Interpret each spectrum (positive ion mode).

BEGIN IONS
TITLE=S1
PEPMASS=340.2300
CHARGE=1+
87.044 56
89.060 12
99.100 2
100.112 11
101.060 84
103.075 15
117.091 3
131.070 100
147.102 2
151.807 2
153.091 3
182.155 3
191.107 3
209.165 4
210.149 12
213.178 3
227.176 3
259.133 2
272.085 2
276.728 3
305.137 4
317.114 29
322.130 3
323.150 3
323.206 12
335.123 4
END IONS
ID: By mass alone: 131.070 C6H11O3+, 101.060 C5H9O2+, 100.112 C6H14N+, 89.060 C4H9O2+, 87.044 C4H7O2+. Formula: undetermined. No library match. RT = 5.7 min

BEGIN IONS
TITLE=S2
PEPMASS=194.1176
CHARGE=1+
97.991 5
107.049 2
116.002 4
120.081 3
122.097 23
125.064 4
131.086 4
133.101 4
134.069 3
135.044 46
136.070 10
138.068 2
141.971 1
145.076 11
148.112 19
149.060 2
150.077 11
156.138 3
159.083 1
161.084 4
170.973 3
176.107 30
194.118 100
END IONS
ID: Likely formula C11H15NO2 ([M+H]+, ion C11H16NO2+). Estimated probability 0.88. RT = 5.8 min.
Peak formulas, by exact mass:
- 107.049 C7H7O+ loss of C4H9NO
- 120.081 C8H10N+ loss of C3H6O2
- 122.097 C8H12N+ loss of C3H4O2
- 131.086 C10H11+ loss of CH5NO2
- 133.101 C10H13+ loss of CH3NO2
- 135.044 C8H7O2+ loss of C3H9N
- 148.112 C10H14N+ loss of CH2O2
- 149.060 C9H9O2+ loss of C2H7N
- 176.107 C11H14NO+ loss of H2O
- 194.118 C11H16NO2+ precursor

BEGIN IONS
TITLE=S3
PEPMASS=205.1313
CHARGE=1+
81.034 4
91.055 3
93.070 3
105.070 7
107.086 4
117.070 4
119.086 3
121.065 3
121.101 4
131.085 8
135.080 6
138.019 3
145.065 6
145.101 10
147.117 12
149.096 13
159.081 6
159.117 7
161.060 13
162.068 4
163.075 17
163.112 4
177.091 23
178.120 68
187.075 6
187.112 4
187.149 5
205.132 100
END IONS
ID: Ion formula probably C10H18N2NaO+. A better scan would help confirm this. Estimated probability 0.83. RT = 5.9 min.
Peak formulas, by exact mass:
- 81.034 C5H5O+
- 91.055 C7H7+
- 93.070 C7H9+
- 105.070 C8H9+
- 107.086 C8H11+ loss of C2H7N2NaO
- 117.070 C9H9+ loss of CH9N2NaO
- 119.086 C9H11+ loss of CH7N2NaO
- 121.065 C8H9O+ loss of C2H9N2Na
- 121.101 C9H13+ loss of CH5N2NaO
- 131.085 C10H11+ loss of H7N2NaO
- 135.080 C9H11O+ loss of CH7N2Na
- 149.096 C10H13O+ loss of H5N2Na
- 178.120 C9H17NNaO+ loss of HCN
- 205.132 C10H18N2NaO+ precursor

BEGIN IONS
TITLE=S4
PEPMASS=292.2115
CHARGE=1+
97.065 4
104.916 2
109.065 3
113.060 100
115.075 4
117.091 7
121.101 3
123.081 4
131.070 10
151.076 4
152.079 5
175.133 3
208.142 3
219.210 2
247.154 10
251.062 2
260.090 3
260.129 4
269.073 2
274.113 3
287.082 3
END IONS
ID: Likely formula C14H26O5 ([M+NH4]+, ion C14H30NO5+). Estimated probability 0.87. RT = 6.1 min.
Peak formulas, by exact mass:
- 113.060 C6H9O2+
- 117.091 C6H13O2+
- 131.070 C6H11O3+
- 247.154 C12H23O5+ loss of C2H7N

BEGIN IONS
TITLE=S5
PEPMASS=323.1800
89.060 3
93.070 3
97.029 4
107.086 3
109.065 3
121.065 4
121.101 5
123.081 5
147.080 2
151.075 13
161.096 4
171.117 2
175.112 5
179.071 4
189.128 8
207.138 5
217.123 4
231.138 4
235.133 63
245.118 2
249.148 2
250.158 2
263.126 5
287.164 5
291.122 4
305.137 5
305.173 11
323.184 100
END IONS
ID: By mass alone: 123.081 C8H11O+, 121.101 C9H13+, 121.065 C8H9O+, 97.029 C5H5O2+, 93.070 C7H9+, 89.060 C4H9O2+. Formula: undetermined. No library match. RT = 6.3 min

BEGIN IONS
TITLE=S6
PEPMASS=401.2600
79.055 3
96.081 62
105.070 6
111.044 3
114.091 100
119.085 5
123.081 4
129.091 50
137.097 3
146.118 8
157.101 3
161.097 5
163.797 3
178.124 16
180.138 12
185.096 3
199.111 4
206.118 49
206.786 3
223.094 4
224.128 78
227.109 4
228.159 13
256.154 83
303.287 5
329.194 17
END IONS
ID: By mass alone: 146.118 C7H16NO2+, 129.091 C7H13O2+, 114.091 C6H12NO+, 105.070 C8H9+, 96.081 C6H10N+. Formula: undetermined. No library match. RT = 6.5 min

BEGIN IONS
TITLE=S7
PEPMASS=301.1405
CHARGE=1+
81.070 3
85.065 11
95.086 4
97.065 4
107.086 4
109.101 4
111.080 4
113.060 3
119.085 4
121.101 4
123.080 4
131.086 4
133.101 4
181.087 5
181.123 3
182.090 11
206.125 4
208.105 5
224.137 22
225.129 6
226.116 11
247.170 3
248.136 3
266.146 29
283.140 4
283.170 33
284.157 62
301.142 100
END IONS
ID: Ion formula probably C16H22NaO4+. This ion alone may not settle the call. RT = 6.8 min

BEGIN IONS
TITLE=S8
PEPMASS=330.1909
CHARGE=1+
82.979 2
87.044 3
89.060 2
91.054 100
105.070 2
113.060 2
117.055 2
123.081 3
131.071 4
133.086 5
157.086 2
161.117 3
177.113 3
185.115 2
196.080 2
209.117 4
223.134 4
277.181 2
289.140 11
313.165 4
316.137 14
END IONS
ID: Ion formula probably C16H28NO6+. Estimated probability 0.81. RT = 6.9 min.
Peak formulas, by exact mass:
- 91.054 C7H7+
- 131.071 C6H11O3+
- 133.086 C6H13O3+
- 223.134 C13H19O3+
- 313.165 C16H25O6+ loss of NH3

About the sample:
Species: Pseudo-nitzschia delicatissima
MS platform: Q-Exactive
Run details: material: culture dissolved organic matter; extract: filtered (DOM)
Title: Pseudonitzschia Metabolomes
Repository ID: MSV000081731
